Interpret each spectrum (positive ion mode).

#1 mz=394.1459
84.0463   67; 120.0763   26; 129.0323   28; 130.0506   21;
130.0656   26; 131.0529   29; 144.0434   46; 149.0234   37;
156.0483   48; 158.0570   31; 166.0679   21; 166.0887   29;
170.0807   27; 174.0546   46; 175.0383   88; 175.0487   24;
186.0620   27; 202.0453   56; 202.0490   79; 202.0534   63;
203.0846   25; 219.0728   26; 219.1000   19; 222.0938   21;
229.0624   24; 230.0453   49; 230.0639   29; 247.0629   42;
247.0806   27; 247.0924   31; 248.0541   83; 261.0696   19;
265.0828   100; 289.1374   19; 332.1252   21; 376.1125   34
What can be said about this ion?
Low-mass fragments fit 84.0463 C4H6NO+. Possible markers: 84.0463 (glutamate or glutamine fragment). Candidate ion formulas, none certain: C18H24N3O5S+ 0.26. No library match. Retention 298 s.

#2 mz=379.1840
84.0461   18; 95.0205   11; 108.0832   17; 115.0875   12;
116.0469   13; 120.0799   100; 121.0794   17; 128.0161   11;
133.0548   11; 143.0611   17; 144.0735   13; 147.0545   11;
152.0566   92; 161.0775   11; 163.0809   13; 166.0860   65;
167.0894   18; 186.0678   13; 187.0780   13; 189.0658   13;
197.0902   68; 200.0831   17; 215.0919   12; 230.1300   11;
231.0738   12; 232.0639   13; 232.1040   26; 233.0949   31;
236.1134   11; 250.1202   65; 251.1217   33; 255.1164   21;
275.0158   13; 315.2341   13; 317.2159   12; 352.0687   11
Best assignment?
Low-mass fragments fit 115.0875 C5H11N2O+, 84.0461 C4H6NO+. Possible markers: 84.0461 (glutamate or glutamine fragment). No confident formula. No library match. Retention 294 s.

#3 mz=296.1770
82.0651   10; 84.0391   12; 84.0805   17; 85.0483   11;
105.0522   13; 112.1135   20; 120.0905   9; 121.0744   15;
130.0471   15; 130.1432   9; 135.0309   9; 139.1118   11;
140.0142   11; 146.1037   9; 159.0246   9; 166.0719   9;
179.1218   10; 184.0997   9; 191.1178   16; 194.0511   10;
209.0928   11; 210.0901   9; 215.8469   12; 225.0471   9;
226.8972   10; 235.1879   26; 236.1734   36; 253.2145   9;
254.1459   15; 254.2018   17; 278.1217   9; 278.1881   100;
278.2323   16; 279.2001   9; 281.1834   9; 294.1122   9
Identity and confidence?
Low-mass fragments fit 112.1135 C7H14N+, 84.0805 C5H10N+. Possible markers: 84.0805 (lysine or pipecolate immonium). No confident formula. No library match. Retention 333 s.

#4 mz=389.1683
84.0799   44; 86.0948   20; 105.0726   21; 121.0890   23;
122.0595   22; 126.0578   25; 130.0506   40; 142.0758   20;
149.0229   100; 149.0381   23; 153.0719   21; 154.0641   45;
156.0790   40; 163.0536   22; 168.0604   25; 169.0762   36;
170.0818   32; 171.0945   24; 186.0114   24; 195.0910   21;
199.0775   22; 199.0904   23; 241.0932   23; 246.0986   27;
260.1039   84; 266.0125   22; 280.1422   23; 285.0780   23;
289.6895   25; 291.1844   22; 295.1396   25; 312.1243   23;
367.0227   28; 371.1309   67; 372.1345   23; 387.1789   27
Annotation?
Low-mass fragments fit 86.0948 C5H12N+, 84.0799 C5H10N+. Possible markers: 86.0948 (leucine or isoleucine immonium), 84.0799 (lysine or pipecolate immonium). Candidate ion formulas, none certain: C19H25N4O3S+ 0.13. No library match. Retention 323 s.

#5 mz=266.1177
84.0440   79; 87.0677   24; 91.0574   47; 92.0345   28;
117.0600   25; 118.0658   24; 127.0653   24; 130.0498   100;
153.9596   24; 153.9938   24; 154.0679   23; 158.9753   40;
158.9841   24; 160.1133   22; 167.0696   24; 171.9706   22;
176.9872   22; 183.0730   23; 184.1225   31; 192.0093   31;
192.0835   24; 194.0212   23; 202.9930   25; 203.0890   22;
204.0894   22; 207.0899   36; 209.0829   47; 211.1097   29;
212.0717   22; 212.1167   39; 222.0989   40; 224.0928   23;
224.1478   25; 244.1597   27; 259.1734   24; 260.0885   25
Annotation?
Tentative composition C17H16NO2+. This ion alone may not settle the call. Some main peaks are unassigned, so the spectrum may be mixed. Retention 312 s.

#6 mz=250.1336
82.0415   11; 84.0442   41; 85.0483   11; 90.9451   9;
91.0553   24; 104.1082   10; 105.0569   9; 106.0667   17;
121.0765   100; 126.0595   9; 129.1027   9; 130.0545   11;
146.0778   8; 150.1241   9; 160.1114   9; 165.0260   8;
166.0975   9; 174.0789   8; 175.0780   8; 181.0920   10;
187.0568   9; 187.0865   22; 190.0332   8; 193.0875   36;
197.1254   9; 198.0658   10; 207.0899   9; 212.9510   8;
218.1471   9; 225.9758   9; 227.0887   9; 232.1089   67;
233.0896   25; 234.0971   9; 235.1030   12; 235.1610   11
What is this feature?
Tentative composition C16H16N3+. This scan alone may not settle the call. Some main peaks are unassigned, so the spectrum may be mixed. Retention 336 s.

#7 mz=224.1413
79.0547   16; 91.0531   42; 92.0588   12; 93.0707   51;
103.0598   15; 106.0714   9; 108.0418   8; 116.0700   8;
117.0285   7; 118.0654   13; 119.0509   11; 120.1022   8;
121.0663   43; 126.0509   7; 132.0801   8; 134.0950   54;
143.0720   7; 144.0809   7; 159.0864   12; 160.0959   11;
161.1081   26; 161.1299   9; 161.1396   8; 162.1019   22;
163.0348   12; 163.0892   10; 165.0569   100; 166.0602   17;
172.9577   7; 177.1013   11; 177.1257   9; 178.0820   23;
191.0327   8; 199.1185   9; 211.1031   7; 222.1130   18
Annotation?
Low-mass fragments fit 161.1396 C6H17N4O+, 120.1022 C5H14NO2+, 116.0700 C5H10NO2+, 93.0707 C7H9+. No confident formula. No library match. Retention 329 s.

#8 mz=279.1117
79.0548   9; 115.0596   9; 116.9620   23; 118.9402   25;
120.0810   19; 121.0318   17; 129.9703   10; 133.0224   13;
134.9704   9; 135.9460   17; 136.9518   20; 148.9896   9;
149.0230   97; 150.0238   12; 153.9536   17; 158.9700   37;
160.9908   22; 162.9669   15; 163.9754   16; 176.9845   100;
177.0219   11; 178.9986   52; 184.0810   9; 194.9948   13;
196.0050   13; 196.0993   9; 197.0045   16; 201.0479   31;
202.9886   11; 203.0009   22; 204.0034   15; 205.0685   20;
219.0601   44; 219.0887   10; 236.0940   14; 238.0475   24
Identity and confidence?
Precursor loses C2H4O2 to 219.0887. Low-mass fragments fit 79.0548 C6H7+. No confident formula. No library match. Retention 316 s.

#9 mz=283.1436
80.0488   3; 84.0452   14 "C4H6NO+"; 85.0453   3; 91.0544   36 "C7H7+";
92.0573   3; 109.0634   4; 110.0336   9; 111.0539   2;
119.0507   7 "C8H7O+"; 120.0888   2; 130.0493   20; 130.0652   11 "C9H8N+";
136.0143   3; 136.0628   2; 136.0825   4; 137.0600   100 "C8H9O2+";
138.0632   17; 139.0654   4; 142.0626   3; 153.0421   22;
154.0260   5; 154.0900   15; 155.0975   2; 159.1057   2;
163.0887   3; 163.0985   2; 176.0718   7 "C10H10NO2+"; 220.0986   4;
221.0894   2; 236.0916   9; 237.1209   8; 237.1308   8;
238.1667   2; 266.1041   35; 266.1460   4; 267.1051   11
What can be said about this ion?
C17H19N2O2+; most likely C17H18N2O2 as [M+H]+. No structure assigned. This scan alone may not settle the call. (p = 0.76). Retention 309 s.

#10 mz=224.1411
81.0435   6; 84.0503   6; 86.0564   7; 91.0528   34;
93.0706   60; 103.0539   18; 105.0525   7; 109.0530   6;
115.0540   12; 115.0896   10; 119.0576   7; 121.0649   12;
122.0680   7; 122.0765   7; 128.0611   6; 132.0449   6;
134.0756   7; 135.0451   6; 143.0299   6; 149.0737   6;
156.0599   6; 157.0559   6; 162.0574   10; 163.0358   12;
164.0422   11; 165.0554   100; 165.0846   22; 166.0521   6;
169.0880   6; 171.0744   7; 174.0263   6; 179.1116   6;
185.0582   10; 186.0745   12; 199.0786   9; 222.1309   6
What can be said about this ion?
Low-mass fragments fit 93.0706 C7H9+. Candidate ion formulas, none certain: C11H18N3O2+ 0.11. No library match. Retention 300 s.

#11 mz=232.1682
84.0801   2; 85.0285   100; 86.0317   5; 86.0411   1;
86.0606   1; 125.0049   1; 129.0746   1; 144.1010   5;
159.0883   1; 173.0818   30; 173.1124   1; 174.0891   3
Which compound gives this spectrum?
Candidate ion formulas, none certain: C10H22N3O3+ 0.18. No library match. Retention 340 s.

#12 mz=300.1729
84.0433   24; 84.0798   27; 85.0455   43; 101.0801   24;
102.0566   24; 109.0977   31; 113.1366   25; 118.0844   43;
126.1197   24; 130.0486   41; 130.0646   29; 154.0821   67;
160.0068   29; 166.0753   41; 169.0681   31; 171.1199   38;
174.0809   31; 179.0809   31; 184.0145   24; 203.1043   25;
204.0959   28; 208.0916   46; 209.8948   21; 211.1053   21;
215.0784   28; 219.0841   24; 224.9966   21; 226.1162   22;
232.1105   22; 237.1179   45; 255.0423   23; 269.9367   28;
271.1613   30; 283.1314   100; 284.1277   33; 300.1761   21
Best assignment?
Tentative composition C17H22N3O2+. This ion alone may not settle the call. Some main peaks are unassigned, so the spectrum may be mixed. Retention 306 s.

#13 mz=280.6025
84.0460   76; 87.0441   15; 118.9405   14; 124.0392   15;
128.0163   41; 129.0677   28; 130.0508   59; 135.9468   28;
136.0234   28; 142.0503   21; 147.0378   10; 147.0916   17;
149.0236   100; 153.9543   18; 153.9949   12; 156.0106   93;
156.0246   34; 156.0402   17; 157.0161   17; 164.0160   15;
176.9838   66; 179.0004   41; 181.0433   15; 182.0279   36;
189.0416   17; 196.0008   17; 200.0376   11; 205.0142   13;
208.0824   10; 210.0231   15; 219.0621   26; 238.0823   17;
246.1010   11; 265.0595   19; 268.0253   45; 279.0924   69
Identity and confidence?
No confident formula. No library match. Retention 287 s.

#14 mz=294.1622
84.0439   23 "C4H6NO+"; 91.0539   13 "C7H7+"; 93.0727   5; 97.0261   6;
103.0529   19 "C8H7+"; 120.0815   100 "C8H10N+"; 120.0984   22; 121.0815   24;
129.1027   5 "C6H13N2O+"; 130.0488   23; 131.0504   11; 136.0611   5;
146.1074   8; 147.0781   53; 148.0791   7; 152.0584   5;
159.1057   5; 165.0990   16; 173.0745   6; 174.0546   5;
182.0698   5 "C11H8N3+"; 183.0750   6; 187.0861   5 "C11H11N2O+"; 190.1007   5;
202.9625   5; 203.0934   6; 205.1163   12; 221.0940   6;
224.0401   5; 228.0470   7; 232.1175   6; 247.1252   5 "C17H15N2+ (CH5NO lost)";
260.0899   8; 265.1268   5; 276.1365   6; 277.1169   15
Best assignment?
Tentative composition C18H20N3O+. (p = 0.60). Retention 297 s.

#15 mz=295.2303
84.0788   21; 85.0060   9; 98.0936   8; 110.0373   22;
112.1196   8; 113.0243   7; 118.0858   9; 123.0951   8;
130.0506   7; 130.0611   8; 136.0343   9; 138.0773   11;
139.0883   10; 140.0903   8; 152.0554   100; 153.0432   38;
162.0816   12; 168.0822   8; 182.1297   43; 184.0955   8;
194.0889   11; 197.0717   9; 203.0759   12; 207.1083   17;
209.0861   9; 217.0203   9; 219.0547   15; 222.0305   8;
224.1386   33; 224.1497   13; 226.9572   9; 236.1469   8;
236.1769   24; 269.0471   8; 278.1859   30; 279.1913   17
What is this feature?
Low-mass fragments fit 118.0858 C5H12NO2+, 113.0243 C5H5O3+. No confident formula. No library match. Retention 320 s.

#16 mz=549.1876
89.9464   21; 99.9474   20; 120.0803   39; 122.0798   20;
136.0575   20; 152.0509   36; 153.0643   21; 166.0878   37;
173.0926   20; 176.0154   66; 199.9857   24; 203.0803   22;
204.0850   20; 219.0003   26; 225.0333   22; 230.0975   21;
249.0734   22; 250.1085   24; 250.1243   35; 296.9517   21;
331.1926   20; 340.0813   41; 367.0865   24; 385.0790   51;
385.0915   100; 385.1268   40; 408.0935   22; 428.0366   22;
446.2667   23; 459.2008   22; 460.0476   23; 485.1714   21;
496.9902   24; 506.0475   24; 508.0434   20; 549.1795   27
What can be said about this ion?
Precursor loses CH2O2 + H2O to 485.1714. Low-mass fragments fit 122.0798 C4H12NO3+. No confident formula. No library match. Retention 296 s.
